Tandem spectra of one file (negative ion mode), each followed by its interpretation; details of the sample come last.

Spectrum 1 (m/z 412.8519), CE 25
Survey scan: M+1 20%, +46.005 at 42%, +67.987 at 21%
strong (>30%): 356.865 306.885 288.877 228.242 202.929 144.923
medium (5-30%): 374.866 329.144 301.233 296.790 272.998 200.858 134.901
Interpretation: Reads as inorganic or metal-containing ion. (p = 0.80). Retention time: 1220 s.

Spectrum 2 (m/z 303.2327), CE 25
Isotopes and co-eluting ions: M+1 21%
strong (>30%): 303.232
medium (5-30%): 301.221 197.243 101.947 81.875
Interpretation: Best ion formula, uncertain: C20H31O2-. This scan alone may not settle the call. Retention time: 1230 s.

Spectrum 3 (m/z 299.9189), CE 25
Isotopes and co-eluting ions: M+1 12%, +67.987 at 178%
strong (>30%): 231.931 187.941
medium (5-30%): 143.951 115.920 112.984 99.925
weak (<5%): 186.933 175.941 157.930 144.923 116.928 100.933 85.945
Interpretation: Reads as inorganic or metal-containing ion. (p = 0.80). Retention time: 1227 s.

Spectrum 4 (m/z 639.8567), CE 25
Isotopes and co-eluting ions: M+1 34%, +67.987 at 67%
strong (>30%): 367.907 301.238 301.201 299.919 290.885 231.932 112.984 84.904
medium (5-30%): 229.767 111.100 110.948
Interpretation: Reads as inorganic or metal-containing ion. (p = 0.80). Retention time: 1226 s.

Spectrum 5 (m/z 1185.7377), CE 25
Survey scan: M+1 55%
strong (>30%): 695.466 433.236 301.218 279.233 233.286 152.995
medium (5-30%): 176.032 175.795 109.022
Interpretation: Best ion formula, uncertain: C63H111O16P2-. Class: Glycerophospholipids. (p = 0.64). Retention time: 1222 s.
Peak formulas, by exact mass: m/z 152.995 C3H6O5P-; m/z 279.233 C18H31O2-; m/z 301.218 C20H29O2-; m/z 433.236 C21H38O7P-; m/z 695.466 C39H68O8P-
Ranked candidates for C63H112O16P2 [M-H]-: CCCCCC=CCC=CCCCCCCCC(=O)OCC(O)COP(=O)(O)OCC(O)COP(=O)(O)OCC(COC(=O)CCCCCCCC=CCC=CCCCCC)OC(=O)CCCCCCCC=CCC=CCCCCC: 0.15; none of these: 0.85

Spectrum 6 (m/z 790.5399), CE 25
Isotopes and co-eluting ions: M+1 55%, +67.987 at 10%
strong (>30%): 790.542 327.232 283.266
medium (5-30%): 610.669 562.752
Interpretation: Composition C45H77NO8P-; not identified further. Retention time: 1222 s.

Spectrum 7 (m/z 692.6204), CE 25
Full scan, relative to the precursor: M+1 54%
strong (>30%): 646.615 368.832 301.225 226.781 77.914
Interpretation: Best ion formula, uncertain: C43H82NO5-. Much of the strong signal is not assigned to this ion. Retention time: 1229 s.

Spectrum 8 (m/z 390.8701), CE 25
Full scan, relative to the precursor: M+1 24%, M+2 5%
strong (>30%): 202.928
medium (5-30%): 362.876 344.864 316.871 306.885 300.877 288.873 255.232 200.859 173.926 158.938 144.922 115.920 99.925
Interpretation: Reads as inorganic or metal-containing ion. (p = 0.80). Retention time: 1228 s.

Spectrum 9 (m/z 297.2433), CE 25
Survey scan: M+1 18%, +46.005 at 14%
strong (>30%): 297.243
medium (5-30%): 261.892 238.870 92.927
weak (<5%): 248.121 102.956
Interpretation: Best ion formula, uncertain: C18H33O3-. This scan alone may not settle the call. Retention time: 1224 s.

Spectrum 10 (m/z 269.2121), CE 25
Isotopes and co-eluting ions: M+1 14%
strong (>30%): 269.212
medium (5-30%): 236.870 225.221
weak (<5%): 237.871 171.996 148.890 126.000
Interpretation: Best ion formula, uncertain: C16H29O3-. This scan alone may not settle the call. Retention time: 1222 s.

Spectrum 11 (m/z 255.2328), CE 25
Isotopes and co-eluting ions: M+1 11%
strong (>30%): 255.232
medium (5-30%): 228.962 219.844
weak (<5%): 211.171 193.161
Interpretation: Best ion formula, uncertain: C16H31O2-. May be an in-source fragment. Retention time: 1226 s.

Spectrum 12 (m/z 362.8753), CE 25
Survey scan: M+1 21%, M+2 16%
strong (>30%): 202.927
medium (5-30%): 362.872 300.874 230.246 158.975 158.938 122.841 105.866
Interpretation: Reads as inorganic or metal-containing ion. (p = 0.65). Retention time: 1223 s.

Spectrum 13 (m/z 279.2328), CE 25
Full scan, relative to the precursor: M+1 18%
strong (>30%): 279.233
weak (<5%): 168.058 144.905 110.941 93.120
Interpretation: Best ion formula, uncertain: C18H31O2-. May be an in-source fragment. Retention time: 1228 s.

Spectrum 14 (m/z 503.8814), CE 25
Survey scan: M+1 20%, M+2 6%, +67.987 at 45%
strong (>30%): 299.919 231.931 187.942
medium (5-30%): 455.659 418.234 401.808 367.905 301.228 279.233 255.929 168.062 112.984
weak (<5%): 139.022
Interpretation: Reads as inorganic or metal-containing ion. (p = 0.80). Retention time: 1225 s.

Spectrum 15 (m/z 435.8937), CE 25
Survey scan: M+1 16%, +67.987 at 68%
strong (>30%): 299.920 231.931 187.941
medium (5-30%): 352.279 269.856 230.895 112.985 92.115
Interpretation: Reads as inorganic or metal-containing ion. (p = 0.80). Retention time: 1220 s.

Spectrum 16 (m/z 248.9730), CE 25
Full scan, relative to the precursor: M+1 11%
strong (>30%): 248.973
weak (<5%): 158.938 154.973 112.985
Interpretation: Reads as inorganic or metal-containing ion. This scan alone may not settle the call. (p = 0.78). Retention time: 1219 s.

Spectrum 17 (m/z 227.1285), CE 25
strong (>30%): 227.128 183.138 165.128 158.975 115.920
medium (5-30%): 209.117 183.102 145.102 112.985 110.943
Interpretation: A weak lead: FA 12:2;O2, C12H20O4, [M-H]-. (p = 0.53) The spectrum may be mixed. Retention time: 1224 s.
Peak formulas, by exact mass: m/z 145.102 C11H13- (CH6O4 lost); m/z 165.128 C11H17O- (CH2O3 lost); m/z 183.102 C10H15O3- (C2H4O lost); m/z 183.138 C11H19O2- (CO2 lost); m/z 209.117 C12H17O3- (H2O lost); m/z 227.128 C12H19O4- precursor

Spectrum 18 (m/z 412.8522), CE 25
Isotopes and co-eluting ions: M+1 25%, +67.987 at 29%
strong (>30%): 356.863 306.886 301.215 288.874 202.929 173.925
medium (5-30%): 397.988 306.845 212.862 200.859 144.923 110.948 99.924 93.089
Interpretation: Reads as inorganic or metal-containing ion. (p = 0.80). Retention time: 1229 s.

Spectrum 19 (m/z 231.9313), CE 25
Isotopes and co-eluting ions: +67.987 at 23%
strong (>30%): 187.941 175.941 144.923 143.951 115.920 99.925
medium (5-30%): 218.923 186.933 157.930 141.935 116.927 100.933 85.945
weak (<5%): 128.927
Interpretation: Reads as inorganic or metal-containing ion. (p = 0.80). Retention time: 1229 s.

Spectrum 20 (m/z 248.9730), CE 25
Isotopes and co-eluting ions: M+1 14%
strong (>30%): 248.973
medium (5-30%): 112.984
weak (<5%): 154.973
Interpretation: Reads as inorganic or metal-containing ion. This scan alone may not settle the call. (p = 0.78). Retention time: 1227 s.

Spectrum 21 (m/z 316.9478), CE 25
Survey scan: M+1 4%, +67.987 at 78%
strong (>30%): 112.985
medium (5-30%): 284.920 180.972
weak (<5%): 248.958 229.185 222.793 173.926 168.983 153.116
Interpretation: Probably not a sample metabolite as such: salt cluster ion, C5HO6F6Na2-. (p = 0.95). Retention time: 1228 s.

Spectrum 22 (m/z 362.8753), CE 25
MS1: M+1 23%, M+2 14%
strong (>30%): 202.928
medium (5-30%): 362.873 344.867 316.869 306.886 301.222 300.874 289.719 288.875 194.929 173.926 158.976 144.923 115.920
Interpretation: Reads as inorganic or metal-containing ion. (p = 0.80). Retention time: 1229 s.

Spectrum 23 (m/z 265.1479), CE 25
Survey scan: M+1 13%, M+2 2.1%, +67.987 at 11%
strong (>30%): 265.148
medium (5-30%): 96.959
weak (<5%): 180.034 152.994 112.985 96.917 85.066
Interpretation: Tentatively Dodecyl sulfate, CCCCCCCCCCCCOS(=O)(=O)O or a related isomer (C12H26O4S, [M-H]-). Class: Organic sulfuric acids and derivatives. This scan alone may not settle the call. (p = 0.69). Retention time: 1224 s.
Peak formulas, by exact mass: m/z 85.066 C5H9O-; m/z 96.959 HO4S-; m/z 265.148 C12H25O4S- precursor
Ranked candidates for C12H26O4S [M-H]-: Dodecyl sulfate, CCCCCCCCCCCCOS(=O)(=O)O: 0.69; none of these: 0.31

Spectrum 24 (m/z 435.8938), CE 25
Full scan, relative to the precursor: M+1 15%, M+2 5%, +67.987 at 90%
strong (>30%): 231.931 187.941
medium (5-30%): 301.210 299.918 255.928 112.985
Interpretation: Reads as inorganic or metal-containing ion. (p = 0.80). Retention time: 1227 s.

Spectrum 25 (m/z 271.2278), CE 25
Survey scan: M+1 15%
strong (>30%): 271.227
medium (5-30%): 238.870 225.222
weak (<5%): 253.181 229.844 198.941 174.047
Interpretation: Composition C16H31O3-; not identified further. This scan alone may not settle the call. Retention time: 1228 s.

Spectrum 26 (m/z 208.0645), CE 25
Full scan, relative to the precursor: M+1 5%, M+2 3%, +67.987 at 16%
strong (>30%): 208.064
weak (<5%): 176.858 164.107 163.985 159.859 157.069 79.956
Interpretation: Reads as inorganic or metal-containing ion. This scan alone may not settle the call. (p = 0.78). Retention time: 1225 s.

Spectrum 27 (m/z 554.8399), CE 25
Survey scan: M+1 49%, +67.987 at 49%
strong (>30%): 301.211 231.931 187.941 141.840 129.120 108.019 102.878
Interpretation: Reads as inorganic or metal-containing ion. (p = 0.65). Retention time: 1229 s.

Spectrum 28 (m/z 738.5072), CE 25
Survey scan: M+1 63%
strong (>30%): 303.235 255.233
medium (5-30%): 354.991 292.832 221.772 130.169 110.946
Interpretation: Composition C41H73NO8P-; not identified further. This scan alone may not settle the call. Retention time: 1226 s.

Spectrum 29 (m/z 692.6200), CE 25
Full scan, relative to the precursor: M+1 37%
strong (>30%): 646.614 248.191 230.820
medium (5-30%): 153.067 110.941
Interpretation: Best ion formula, uncertain: C43H82NO5-. Much of the strong signal is not assigned to this ion. Retention time: 1220 s.

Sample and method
Organism or sample type: Mus musculus
Instrument: Thermo Q Exactive Plus Orbitrap
Genotype: wild type
Treatment: 24 h fasting, no NAC
Method: negative mode, reversed phase C18
Material: liver
Run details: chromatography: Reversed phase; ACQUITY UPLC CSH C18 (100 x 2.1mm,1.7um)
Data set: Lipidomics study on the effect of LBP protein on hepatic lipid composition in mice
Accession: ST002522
